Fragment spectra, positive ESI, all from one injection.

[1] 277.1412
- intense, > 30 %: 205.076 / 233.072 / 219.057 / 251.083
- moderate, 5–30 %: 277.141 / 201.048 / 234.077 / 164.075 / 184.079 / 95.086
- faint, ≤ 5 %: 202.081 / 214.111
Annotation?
Best ion formula, uncertain: C14H22NaO4+. This ion alone may not settle the call. Much of the strong signal is not assigned to this ion. RT = 7.1 min

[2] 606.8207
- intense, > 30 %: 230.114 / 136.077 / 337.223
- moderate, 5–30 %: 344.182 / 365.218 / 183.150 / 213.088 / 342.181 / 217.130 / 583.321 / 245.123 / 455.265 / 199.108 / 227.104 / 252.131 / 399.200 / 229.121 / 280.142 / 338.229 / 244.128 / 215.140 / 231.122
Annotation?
Small ions: 136.077 C8H10NO+. Often a marker: 136.077 (tyrosine immonium); isomers are possible. No formula scored well. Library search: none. RT = 7.2 min

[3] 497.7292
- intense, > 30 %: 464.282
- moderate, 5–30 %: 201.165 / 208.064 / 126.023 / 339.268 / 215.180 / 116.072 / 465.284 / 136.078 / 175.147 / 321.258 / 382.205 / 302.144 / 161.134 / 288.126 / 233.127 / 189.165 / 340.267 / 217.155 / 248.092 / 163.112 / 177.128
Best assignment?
Small ions: 161.134 C12H17+, 116.072 C5H10NO2+. No formula scored well. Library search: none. RT = 7.2 min

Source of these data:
Instrument: maXis
This injection: method: C18 reversed phase, ESI positive, maXis Q-TOF; run type: medium control; medium: BHI liquid medium
Data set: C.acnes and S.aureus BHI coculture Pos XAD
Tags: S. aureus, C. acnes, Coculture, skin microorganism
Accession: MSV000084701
